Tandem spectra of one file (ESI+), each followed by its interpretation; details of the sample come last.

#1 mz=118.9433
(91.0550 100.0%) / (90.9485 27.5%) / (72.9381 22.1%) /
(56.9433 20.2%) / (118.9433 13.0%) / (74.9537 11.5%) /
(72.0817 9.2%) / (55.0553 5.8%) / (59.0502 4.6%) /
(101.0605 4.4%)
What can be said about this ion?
Reads as iron adduct ion (FeCH3O3+). Confidence 0.97. Observed at 7.7 min.

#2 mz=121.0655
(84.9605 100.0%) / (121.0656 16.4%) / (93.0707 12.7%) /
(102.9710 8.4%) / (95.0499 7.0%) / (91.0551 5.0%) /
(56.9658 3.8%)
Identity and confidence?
The ion is C8H9O+. This scan alone may not settle the call. Much of the strong signal is not assigned to this ion. Observed at 7.7 min.

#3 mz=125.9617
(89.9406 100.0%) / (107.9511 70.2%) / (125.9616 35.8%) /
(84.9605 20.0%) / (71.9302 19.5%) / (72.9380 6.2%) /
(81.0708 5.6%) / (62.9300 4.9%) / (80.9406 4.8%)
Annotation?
Likely inorganic or metal-containing ion. Confidence 0.80. Observed at 7.7 min.

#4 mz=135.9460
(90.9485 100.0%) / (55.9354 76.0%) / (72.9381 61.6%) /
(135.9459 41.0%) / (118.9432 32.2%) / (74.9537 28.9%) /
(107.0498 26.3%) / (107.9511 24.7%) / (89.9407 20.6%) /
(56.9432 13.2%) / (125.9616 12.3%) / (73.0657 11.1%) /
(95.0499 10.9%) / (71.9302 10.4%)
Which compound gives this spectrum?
Likely inorganic or metal-containing ion. Confidence 0.80. Observed at 7.7 min.

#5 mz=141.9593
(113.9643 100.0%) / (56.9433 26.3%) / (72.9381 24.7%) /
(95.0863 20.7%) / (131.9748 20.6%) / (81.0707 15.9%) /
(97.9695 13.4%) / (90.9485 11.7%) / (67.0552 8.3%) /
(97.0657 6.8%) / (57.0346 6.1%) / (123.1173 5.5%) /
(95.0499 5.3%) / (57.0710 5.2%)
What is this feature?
Reads as iron adduct ion (FeC3H4NO2+). Confidence 0.97. Observed at 7.7 min.

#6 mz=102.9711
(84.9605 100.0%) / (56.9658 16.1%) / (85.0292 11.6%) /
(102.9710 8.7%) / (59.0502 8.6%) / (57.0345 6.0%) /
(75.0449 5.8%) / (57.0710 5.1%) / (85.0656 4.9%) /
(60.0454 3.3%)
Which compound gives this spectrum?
Neutral losses: H2O to 84.9605, CH2O2 to 56.9658. Observed at 7.7 min.

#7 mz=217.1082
(173.0814 100.0%) <C8H13O4+ (loss of C2H4O)> / (217.1077 80.9%) <precursor> / (155.0708 78.1%) <C8H11O3+ (loss of C2H6O2)> /
(111.0447 54.2%) <C6H7O2+ (loss of C4H10O3)> / (111.1175 18.4%) <C8H15+ (loss of C2H2O5)> / (89.0605 18.2%) <C4H9O2+ (loss of C6H8O3)> /
(69.0708 14.6%) <C5H9+ (loss of C5H8O5)> / (199.0972 12.3%) <C10H15O4+ (loss of H2O)> / (129.0552 12.0%) <C6H9O3+ (loss of C4H8O2)> /
(191.0710 11.6%) / (101.0604 10.6%) <C5H9O2+ (loss of C5H8O3)> / (146.0823 7.0%) /
(83.0499 6.6%) <C5H7O+ (loss of C5H10O4)> / (106.0945 6.2%)
Which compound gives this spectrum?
Ion C10H17O5+, likely [M+H]+ of C10H16O5; structure open. Confidence 0.79. Observed at 7.8 min.
Structure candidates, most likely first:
  Lactone G (AA-DEG), O=C1CCCCC(=O)OCCOCCO1 as [M+H]+: 38%
  bis(2-hydroxyethyl) hexanedioate, O=C(CCCCC(=O)OCCO)OCCO as [M+H-H2O]+: 8%
  not listed: 54%

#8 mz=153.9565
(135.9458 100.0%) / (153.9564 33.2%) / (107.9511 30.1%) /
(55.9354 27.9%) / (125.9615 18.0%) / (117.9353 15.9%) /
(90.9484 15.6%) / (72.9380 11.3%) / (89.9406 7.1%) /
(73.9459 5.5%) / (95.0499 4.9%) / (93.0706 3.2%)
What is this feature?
Likely inorganic or metal-containing ion. Confidence 0.80. Observed at 7.8 min.

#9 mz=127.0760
(109.1018 100.0%) / (81.0707 85.2%) <C6H9+ (loss of CH2O2)> / (67.0552 43.3%) <C5H7+ (loss of C2H4O2)> /
(85.0656 34.1%) <C5H9O+ (loss of C2H2O)> / (69.0708 26.3%) <C5H9+ (loss of C2H2O2)> / (109.0655 25.7%) <C7H9O+ (loss of H2O)> /
(127.0759 24.1%) <precursor> / (71.0501 23.6%) <C4H7O+ (loss of C3H4O)> / (57.0345 18.7%) <C3H5O+ (loss of C4H6O)> /
(57.0709 17.9%) <C4H9+ (loss of C3H2O2)> / (79.0551 15.2%) <C6H7+ (loss of CH4O2)> / (83.0500 11.9%) <C5H7O+ (loss of C2H4O)> /
(109.0292 11.0%) / (99.0811 10.2%) <C6H11O+ (loss of CO)>
Annotation?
Ion C7H11O2+, likely [M+H]+ of C7H10O2; structure open. Confidence 0.89. Observed at 7.8 min.

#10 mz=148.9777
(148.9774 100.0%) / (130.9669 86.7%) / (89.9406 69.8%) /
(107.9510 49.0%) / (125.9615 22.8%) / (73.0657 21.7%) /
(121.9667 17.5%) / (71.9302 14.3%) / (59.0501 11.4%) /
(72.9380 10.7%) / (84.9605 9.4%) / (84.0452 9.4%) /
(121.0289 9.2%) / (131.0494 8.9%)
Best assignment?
Reads as iron adduct ion (FeC2H7NO3+). Confidence 0.97. Observed at 7.8 min.

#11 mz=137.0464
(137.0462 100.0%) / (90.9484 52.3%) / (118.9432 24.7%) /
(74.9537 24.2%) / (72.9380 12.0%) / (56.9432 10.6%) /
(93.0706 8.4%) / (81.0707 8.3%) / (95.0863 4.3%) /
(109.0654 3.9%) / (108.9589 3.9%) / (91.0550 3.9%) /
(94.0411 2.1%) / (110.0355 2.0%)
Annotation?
Tentative composition C5H5N4O+. Much of the strong signal is not assigned to this ion. Observed at 7.8 min.

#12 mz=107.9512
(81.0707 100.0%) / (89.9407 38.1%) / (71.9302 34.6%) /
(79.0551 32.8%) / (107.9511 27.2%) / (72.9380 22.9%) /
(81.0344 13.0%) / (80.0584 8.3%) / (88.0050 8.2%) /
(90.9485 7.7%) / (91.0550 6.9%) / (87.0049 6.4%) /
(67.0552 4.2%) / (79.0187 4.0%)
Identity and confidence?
Reads as iron adduct ion (FeH4O3+). Confidence 0.97. Observed at 7.8 min.

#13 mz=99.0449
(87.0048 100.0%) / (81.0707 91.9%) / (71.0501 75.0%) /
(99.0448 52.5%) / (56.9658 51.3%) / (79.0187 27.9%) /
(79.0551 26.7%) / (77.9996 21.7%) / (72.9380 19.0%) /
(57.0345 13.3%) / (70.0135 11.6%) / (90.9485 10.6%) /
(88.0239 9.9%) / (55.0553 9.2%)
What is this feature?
Tentative composition C5H7O2+. Much of the strong signal is not assigned to this ion. Observed at 7.8 min.

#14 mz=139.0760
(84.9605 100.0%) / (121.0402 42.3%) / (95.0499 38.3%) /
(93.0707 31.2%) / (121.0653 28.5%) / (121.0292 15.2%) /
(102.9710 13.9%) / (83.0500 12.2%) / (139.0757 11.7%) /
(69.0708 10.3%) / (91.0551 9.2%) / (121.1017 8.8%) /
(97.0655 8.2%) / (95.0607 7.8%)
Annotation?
Ion C8H11O2+, likely [M+H]+ of C8H10O2; structure open. Observed at 7.8 min.

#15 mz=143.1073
(84.9605 100.0%) / (97.1019 85.6%) <C7H13+ (loss of CH2O2)> / (83.0864 75.4%) <C6H11+ (loss of C2H4O2)> /
(69.0708 72.9%) <C5H9+ (loss of C3H6O2)> / (55.0553 70.1%) <C4H7+ (loss of C4H8O2)> / (97.0656 68.7%) <C6H9O+ (loss of C2H6O)> /
(125.0966 37.4%) <C8H13O+ (loss of H2O)> / (125.0603 27.6%) / (125.0716 24.1%) /
(107.0863 23.9%) <C8H11+ (loss of 2 H2O)> / (71.0501 23.1%) <C4H7O+ (loss of C4H8O)> / (83.0500 22.7%) <C5H7O+ (loss of C3H8O)> /
(143.1071 20.3%) <precursor> / (79.0551 19.9%) <C6H7+ (loss of C2H8O2)>
Annotation?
Ion C8H15O2+, likely [M+H]+ of C8H14O2; structure open. Confidence 0.84. Observed at 7.8 min.

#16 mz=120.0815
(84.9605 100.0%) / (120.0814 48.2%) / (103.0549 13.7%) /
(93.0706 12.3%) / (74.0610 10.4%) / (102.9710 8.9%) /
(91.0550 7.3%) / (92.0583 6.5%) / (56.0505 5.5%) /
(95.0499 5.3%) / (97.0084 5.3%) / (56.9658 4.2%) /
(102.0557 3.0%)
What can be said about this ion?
The ion is C8H10N+. Much of the strong signal is not assigned to this ion. Observed at 7.8 min.

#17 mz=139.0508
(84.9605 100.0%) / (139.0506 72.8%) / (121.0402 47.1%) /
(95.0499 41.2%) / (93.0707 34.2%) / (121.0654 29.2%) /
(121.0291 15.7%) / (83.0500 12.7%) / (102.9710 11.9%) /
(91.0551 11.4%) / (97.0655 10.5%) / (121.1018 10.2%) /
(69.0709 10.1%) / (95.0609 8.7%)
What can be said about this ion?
Ion C6H7N2O2+, likely [M+H]+ of C6H6N2O2; structure open. Much of the strong signal is not assigned to this ion. Observed at 7.8 min.

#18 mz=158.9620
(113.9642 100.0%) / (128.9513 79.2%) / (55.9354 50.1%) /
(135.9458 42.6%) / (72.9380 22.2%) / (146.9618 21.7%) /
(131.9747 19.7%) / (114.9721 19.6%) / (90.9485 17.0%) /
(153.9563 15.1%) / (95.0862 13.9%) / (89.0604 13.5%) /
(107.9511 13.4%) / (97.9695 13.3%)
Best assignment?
Likely inorganic or metal-containing ion. Confidence 0.80. Observed at 7.8 min.

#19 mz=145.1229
(121.9668 100.0%) / (89.0605 68.7%) / (85.0292 68.5%) /
(81.0708 51.6%) <C6H9+ (loss of C2H8O2)> / (57.0709 43.5%) <C4H9+ (loss of C4H8O2)> / (71.0501 35.3%) <C4H7O+ (loss of C4H10O)> /
(103.0760 32.6%) <C5H11O2+ (loss of C3H6)> / (99.0812 31.0%) <C6H11O+ (loss of C2H6O)> / (127.0760 28.6%) /
(127.1123 28.0%) <C8H15O+ (loss of H2O)> / (109.1019 27.3%) <C8H13+ (loss of 2 H2O)> / (99.0448 26.5%) /
(57.0345 26.3%) <C3H5O+ (loss of C5H12O)> / (85.0656 26.1%) <C5H9O+ (loss of C3H8O)>
What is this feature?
Ion C8H17O2+, likely [M+H]+ of C8H16O2; structure open. Confidence 0.96. Observed at 7.9 min.
Structure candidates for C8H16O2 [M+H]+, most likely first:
  octanoate, CCCCCCCC(=O)O: 25%
  5-Methylheptanoic acid, CCC(C)CCCC(=O)O: 5%
  not listed: 70%

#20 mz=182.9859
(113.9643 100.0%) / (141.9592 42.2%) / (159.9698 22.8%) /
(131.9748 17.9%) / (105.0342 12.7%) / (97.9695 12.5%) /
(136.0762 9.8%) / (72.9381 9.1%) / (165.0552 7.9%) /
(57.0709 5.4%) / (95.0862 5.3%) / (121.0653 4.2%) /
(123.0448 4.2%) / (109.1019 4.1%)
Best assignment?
Likely inorganic or metal-containing ion. Confidence 0.80. Observed at 7.9 min.

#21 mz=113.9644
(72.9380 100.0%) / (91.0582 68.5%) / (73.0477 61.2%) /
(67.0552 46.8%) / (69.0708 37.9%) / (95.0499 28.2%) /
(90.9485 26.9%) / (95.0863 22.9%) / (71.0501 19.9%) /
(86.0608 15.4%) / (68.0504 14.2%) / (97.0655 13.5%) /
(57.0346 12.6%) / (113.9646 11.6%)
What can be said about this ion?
Reads as iron adduct ion (FeC2H4NO+). This scan alone may not settle the call. Confidence 0.95. Observed at 7.9 min.

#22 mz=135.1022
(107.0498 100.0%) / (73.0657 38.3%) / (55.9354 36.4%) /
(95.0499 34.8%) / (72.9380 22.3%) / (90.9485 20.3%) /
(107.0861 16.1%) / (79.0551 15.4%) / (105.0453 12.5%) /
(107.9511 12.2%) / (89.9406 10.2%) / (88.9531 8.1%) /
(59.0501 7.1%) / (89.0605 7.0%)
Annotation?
Ion C6H15O3+, likely [M+H]+ of C6H14O3; structure open. Much of the strong signal is not assigned to this ion. Observed at 7.9 min.

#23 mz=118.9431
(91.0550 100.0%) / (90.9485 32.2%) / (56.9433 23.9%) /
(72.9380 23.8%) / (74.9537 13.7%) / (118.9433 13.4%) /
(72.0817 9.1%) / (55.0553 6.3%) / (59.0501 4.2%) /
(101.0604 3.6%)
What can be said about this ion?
Reads as iron adduct ion (FeCH3O3+). Confidence 0.97. Observed at 8.0 min.

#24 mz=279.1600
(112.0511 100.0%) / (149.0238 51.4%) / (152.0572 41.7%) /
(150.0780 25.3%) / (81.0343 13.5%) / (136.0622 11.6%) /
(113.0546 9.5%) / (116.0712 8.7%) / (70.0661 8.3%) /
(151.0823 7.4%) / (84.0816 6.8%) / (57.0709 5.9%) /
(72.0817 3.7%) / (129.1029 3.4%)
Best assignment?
The ion is C16H23O4+. This scan alone may not settle the call. Observed at 8.0 min.

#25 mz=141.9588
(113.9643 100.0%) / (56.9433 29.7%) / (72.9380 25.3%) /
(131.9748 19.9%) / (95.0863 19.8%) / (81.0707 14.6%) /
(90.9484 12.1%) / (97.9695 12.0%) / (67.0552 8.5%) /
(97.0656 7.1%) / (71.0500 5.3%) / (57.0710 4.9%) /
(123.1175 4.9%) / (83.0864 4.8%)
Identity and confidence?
Reads as iron adduct ion (FeC3H4NO2+). Confidence 0.97. Observed at 8.0 min.

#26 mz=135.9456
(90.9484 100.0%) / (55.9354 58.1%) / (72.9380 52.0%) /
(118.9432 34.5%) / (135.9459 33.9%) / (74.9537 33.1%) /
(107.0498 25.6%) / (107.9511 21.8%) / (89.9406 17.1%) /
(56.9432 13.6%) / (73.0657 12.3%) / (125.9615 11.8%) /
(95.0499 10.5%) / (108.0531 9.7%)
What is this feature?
Likely inorganic or metal-containing ion. Confidence 0.80. Observed at 8.0 min.

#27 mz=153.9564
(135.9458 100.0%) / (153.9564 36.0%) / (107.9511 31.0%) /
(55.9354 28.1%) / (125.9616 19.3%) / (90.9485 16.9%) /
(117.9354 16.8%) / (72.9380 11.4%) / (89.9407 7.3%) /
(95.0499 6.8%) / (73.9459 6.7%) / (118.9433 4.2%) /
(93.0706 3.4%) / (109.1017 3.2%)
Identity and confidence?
Likely inorganic or metal-containing ion. Confidence 0.80. Observed at 8.1 min.

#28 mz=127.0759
(109.1018 100.0%) / (81.0707 89.5%) <C6H9+ (loss of CH2O2)> / (67.0552 44.5%) <C5H7+ (loss of C2H4O2)> /
(85.0656 34.7%) <C5H9O+ (loss of C2H2O)> / (109.0653 33.0%) <C7H9O+ (loss of H2O)> / (71.0501 25.0%) <C4H7O+ (loss of C3H4O)> /
(69.0708 24.9%) <C5H9+ (loss of C2H2O2)> / (127.0760 21.2%) <precursor> / (57.0709 18.8%) <C4H9+ (loss of C3H2O2)> /
(109.0290 17.6%) / (57.0345 17.3%) <C3H5O+ (loss of C4H6O)> / (79.0551 16.4%) <C6H7+ (loss of CH4O2)> /
(83.0499 15.7%) <C5H7O+ (loss of C2H4O)> / (55.0553 10.5%) <C4H7+ (loss of C3H4O2)>
Best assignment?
Ion C7H11O2+, likely [M+H]+ of C7H10O2; structure open. Confidence 0.89. Observed at 8.1 min.

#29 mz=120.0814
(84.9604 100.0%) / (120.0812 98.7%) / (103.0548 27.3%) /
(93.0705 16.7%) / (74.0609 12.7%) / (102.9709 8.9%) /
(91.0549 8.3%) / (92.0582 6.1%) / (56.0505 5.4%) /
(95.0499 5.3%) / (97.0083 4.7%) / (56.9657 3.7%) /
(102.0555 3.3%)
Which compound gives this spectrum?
The ion is C8H10N+. Observed at 8.1 min.

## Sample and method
Sample origin: Mus musculus
MS platform: Q-Exactive
Study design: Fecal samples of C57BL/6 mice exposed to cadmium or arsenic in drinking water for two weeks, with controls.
Medium: drinking water
Time: 2 weeks exposure
Material: feces
Method: nanoLC Q-Exactive positive DDA
Strain: C57BL/6
Study: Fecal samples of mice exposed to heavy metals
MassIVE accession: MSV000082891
